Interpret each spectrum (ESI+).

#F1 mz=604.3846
m/z=177.1275 | I=999 | id=C12H17O+; m/z=263.1644 | I=647 | id=C16H23O3+; m/z=207.1017 | I=572 | id=C12H15O3+; m/z=87.0442 | I=509 | id=C4H7O2+; m/z=121.0650 | I=239 | id=C8H9O+; m/z=81.0701 | I=163 | id=C6H9+; m/z=59.0497 | I=157 | id=C3H7O+; m/z=163.0754 | I=146 | id=C10H11O2+; m/z=95.0857 | I=129 | id=C7H11+; m/z=109.1012 | I=111 | id=C8H13+; m/z=264.1679 | I=100; m/z=67.0546 | I=91 | id=C5H7+; m/z=121.1014 | I=84; m/z=178.1310 | I=75; m/z=208.1049 | I=71; m/z=93.0699 | I=57 | id=C7H9+; m/z=219.1383 | I=56 | id=C14H19O2+; m/z=97.1013 | I=55 | id=C7H13+; m/z=147.1169 | I=51 | id=C11H15+; m/z=135.1168 | I=48; m/z=107.0856 | I=43 | id=C8H11+; m/z=83.0858 | I=42 | id=C6H11+; m/z=133.1013 | I=41; m/z=159.1168 | I=37; m/z=131.0856 | I=37; m/z=333.2403 | I=37; m/z=187.1480 | I=36; m/z=277.2162 | I=36
[M+NH4]+ of C34H50O8; best candidate, uncertain: Cc1cc(CCC(=O)OCCOCCOCCOC(=O)CCc2cc(C)c(O)c(C(C)(C)C)c2)cc(C(C)(C)C)c1O. Class: Benzene and substituted derivatives. Confidence 0.59. RT = 7.4 min.
Structure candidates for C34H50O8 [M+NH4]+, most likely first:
- Cc1cc(CCC(=O)OCCOCCOCCOC(=O)CCc2cc(C)c(O)c(C(C)(C)C)c2)cc(C(C)(C)C)c1O 0.59
- CCCCc1cc(CCC(=O)OCCOCCOCCOC(=O)CCc2cc(C)c(O)c(CCCC)c2)cc(C)c1O 0.06
- not listed 0.35

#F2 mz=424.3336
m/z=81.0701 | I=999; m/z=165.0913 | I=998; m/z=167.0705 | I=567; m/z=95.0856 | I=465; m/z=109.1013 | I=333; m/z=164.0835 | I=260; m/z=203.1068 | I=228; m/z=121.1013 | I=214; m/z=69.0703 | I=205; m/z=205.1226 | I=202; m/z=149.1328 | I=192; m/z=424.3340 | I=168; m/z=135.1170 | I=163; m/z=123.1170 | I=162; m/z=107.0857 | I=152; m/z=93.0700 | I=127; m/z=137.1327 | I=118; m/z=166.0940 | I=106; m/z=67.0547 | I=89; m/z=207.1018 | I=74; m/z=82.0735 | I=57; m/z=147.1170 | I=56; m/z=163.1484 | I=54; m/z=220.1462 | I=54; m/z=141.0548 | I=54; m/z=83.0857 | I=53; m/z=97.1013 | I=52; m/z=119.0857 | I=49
Fragments with one fitting formula: 167.0705 C9H11O3+, 165.0913 C10H13O2+, 163.1484 C12H19+, 149.1328 C11H17+, 147.1170 C11H15+, 141.0548 C7H9O3+, 137.1327 C10H17+, 123.1170 C9H15+, 109.1013 C8H13+, 107.0857 C8H11+, 97.1013 C7H13+, 95.0856 C7H11+, 93.0700 C7H9+, 83.0857 C6H11+, 81.0701 C6H9+, 69.0703 C5H9+, 67.0547 C5H7+. Formula: undetermined. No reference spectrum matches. RT = 7.6 min

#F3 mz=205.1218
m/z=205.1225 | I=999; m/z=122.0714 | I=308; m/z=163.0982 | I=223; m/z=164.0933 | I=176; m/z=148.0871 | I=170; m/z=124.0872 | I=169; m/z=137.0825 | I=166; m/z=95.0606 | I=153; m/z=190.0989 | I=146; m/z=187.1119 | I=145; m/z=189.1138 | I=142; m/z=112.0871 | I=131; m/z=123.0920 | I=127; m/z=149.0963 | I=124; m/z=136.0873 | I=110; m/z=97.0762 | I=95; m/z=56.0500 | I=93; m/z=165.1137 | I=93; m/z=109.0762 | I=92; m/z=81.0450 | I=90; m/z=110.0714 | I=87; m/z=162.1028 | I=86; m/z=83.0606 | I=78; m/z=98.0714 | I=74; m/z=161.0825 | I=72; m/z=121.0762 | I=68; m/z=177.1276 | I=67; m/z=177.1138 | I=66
Ion formula probably C13H17O2+. Possibly formed in the source. RT = 7.6 min

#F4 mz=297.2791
m/z=95.0857 | I=999 | id=C7H11+; m/z=135.1170 | I=979; m/z=69.0703 | I=967 | id=C5H9+; m/z=83.0858 | I=948 | id=C6H11+; m/z=247.2425 | I=934 | id=C18H31+ (loss of CH6O2); m/z=81.0702 | I=932 | id=C6H9+; m/z=97.1014 | I=852 | id=C7H13+; m/z=57.0704 | I=804 | id=C4H9+; m/z=121.1014 | I=796; m/z=265.2530 | I=606 | id=C18H33O+ (loss of CH4O); m/z=149.1328 | I=595 | id=C11H17+; m/z=107.0857 | I=528 | id=C8H11+; m/z=71.0859 | I=511 | id=C5H11+; m/z=109.1014 | I=511 | id=C8H13+; m/z=93.0701 | I=407 | id=C7H9+; m/z=111.1170 | I=402 | id=C8H15+; m/z=163.1484 | I=400 | id=C12H19+; m/z=67.0547 | I=368 | id=C5H7+; m/z=55.0548 | I=347 | id=C4H7+; m/z=97.0650 | I=340 | id=C6H9O+; m/z=85.1014 | I=302 | id=C6H13+; m/z=111.0807 | I=275 | id=C7H11O+; m/z=123.1169 | I=242 | id=C9H15+; m/z=177.1641 | I=239; m/z=125.0964 | I=229 | id=C8H13O+; m/z=248.2462 | I=228; m/z=139.1120 | I=210 | id=C9H15O+; m/z=153.1277 | I=174 | id=C10H17O+
A weak lead: FA 18:1 methyl ester, C19H36O2, [M+H]+. Confidence 0.65. RT = 7.5 min

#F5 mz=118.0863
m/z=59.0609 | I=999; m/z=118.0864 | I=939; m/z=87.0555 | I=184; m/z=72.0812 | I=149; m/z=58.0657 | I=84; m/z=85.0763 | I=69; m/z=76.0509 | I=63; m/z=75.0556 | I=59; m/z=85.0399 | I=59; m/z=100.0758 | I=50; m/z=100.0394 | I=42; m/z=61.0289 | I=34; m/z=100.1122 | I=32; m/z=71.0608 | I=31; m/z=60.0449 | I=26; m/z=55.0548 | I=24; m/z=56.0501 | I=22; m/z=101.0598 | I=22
Composition C5H12NO2+; not identified further. Some main peaks are unassigned, so the spectrum may be mixed. RT = 7.5 min

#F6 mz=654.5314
m/z=95.0856 | I=999 | id=C7H11+; m/z=81.0701 | I=842 | id=C6H9+; m/z=67.0546 | I=749 | id=C5H7+; m/z=109.1013 | I=524 | id=C8H13+; m/z=59.0497 | I=495 | id=C3H7O+; m/z=293.2478 | I=454 | id=C19H33O2+; m/z=123.1169 | I=324 | id=C9H15+; m/z=121.1012 | I=293; m/z=107.0855 | I=272 | id=C8H11+; m/z=93.0700 | I=260 | id=C7H9+; m/z=69.0702 | I=222 | id=C5H9+; m/z=243.2108 | I=221 | id=C18H27+; m/z=261.2215 | I=199 | id=C18H29O+; m/z=135.1170 | I=192; m/z=147.1170 | I=185 | id=C11H15+; m/z=79.0545 | I=183 | id=C6H7+; m/z=137.1328 | I=165 | id=C10H17+; m/z=159.1169 | I=151 | id=C12H15+; m/z=133.1013 | I=147; m/z=89.0599 | I=147; m/z=187.1481 | I=144 | id=C14H19+; m/z=173.1327 | I=144 | id=C13H17+; m/z=83.0857 | I=139 | id=C6H11+; m/z=161.1326 | I=139 | id=C12H17+; m/z=149.1326 | I=138 | id=C11H17+; m/z=55.0548 | I=138 | id=C4H7+; m/z=145.1011 | I=131 | id=C11H13+; m/z=119.0856 | I=130 | id=C9H11+
Ion formula probably C38H72NO7+. This ion alone may not settle the call. Confidence 0.83. RT = 7.3 min

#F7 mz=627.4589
m/z=95.0857 | I=999 | id=C7H11+; m/z=81.0702 | I=826 | id=C6H9+; m/z=107.0858 | I=452 | id=C8H11+; m/z=109.1013 | I=436 | id=C8H13+; m/z=93.0699 | I=418 | id=C7H9+; m/z=121.1014 | I=360; m/z=69.0703 | I=354 | id=C5H9+; m/z=67.0546 | I=346 | id=C5H7+; m/z=123.1170 | I=299 | id=C9H15+; m/z=119.0857 | I=285 | id=C9H11+; m/z=147.1169 | I=281 | id=C11H15+; m/z=133.1013 | I=280; m/z=135.1169 | I=250; m/z=161.1329 | I=231 | id=C12H17+; m/z=279.2321 | I=225 | id=C18H31O2+; m/z=59.0496 | I=225 | id=C3H7O+; m/z=137.1324 | I=217 | id=C10H17+; m/z=97.1013 | I=184 | id=C7H13+; m/z=83.0857 | I=184 | id=C6H11+; m/z=105.0700 | I=156 | id=C8H9+; m/z=89.0599 | I=153; m/z=145.1013 | I=150 | id=C11H13+; m/z=125.0964 | I=142 | id=C8H13O+; m/z=243.2114 | I=138 | id=C18H27+; m/z=165.1278 | I=123 | id=C11H17O+; m/z=173.1326 | I=119 | id=C13H17+; m/z=157.1014 | I=118 | id=C12H13+; m/z=82.0736 | I=111
Ion formula probably C34H63N2O8+. This ion alone may not settle the call. Confidence 0.52. RT = 7.4 min

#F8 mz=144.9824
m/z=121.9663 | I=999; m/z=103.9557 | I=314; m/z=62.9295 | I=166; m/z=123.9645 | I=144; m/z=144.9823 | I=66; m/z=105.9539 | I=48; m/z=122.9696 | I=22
Reads as inorganic or metal-containing ion. Confidence 0.80. RT = 7.5 min

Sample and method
Source: Mus musculus
Acquired on: Q Exactive
Preparation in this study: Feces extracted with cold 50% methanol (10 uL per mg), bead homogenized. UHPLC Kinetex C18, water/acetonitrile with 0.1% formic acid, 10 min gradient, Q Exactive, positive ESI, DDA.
Method: C18 positive mode DDA Q Exactive
Material: feces
Title: Maternal Infant Mouse Antibiotics
